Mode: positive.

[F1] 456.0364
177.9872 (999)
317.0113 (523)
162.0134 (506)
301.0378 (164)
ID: Ranked ion formulas (unconfirmed): C19H15NNaO9S+ (61% of fragment height). RT 1.5 min.

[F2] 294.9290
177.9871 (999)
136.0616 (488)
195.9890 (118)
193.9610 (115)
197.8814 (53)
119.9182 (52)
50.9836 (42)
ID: Reads as inorganic or metal-containing ion. RT 1.4 min.

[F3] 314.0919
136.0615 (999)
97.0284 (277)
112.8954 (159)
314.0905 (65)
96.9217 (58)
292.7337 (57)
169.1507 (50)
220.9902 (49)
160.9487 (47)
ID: Ion formula probably C11H16N5O4S+. RT 1.3 min.
Peak assignments: 314.0905 C11H16N5O4S+ precursor | 136.0615 C5H6N5+ (C6H10O4S lost) | 97.0284 C5H5O2+
Structure candidates for C11H15N5O4S [M+H]+, most likely first: 5'-Deoxy-5'-(methylsulfinyl)adenosine, C[S+]([O-])CC1OC(n2cnc3c(N)ncnc32)C(O)C1O (0.29) | Nc1ncnc2c1ncn2C1OC(COCS)C(O)C1O (0.06) | not listed (0.65)

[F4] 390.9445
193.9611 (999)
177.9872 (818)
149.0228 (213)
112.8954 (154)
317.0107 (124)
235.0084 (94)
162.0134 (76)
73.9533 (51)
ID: Reads as inorganic or metal-containing ion. RT 1.5 min.

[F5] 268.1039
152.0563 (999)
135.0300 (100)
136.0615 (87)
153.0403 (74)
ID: Tentatively 2'-Deoxyguanosine, N=c1nc(O)c2ncn(C3CC(O)C(CO)O3)c2[nH]1 (C10H13N5O4, [M+H]+). Likely class: Purine nucleosides. RT 1.4 min.
Peak assignments: 153.0403 C5H5N4O2+ (C5H9NO2 lost) | 152.0563 C5H6N5O+ (C5H8O3 lost) | 136.0615 C5H6N5+ (C5H8O4 lost) | 135.0300 C5H3N4O+ (C5H11NO3 lost)
Structure candidates for C10H13N5O4 [M+H]+, most likely first: 2'-Deoxyguanosine, N=c1nc(O)c2ncn(C3CC(O)C(CO)O3)c2[nH]1 (0.57) | not listed (0.43)

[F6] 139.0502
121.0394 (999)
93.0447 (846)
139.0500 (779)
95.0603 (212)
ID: Likely Urocanic acid, O=C(O)C=Cc1cnc[nH]1 (C6H6N2O2, [M+H]+). Likely class: Azoles. RT 1.5 min.
Peak assignments: 139.0500 C6H7N2O2+ precursor | 121.0394 C6H5N2O+ (H2O lost) | 95.0603 C5H7N2+ (CO2 lost) | 93.0447 C5H5N2+ (CH2O2 lost)
Structure candidates for C6H6N2O2 [M+H]+, most likely first: Urocanic acid, O=C(O)C=Cc1cnc[nH]1 (0.81) | not listed (0.19)

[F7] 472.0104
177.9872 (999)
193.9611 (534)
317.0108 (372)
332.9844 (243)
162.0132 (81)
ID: Reads as inorganic or metal-containing ion. RT 1.5 min.

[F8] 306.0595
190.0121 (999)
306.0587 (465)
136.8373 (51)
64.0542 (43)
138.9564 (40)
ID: Ion formula probably C10H13KN5O4+. Another ion of the same compound would help confirm this. RT 1.5 min.
Peak assignments: 306.0587 C10H13KN5O4+ precursor | 190.0121 C5H5KN5O+ (C5H8O3 lost)

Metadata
Acquired on: Thermo Fusion
Material: metabolite standards
Run type: standard
Method: positive ion mode
Project: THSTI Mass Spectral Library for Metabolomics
Tags: metabolomics, standards
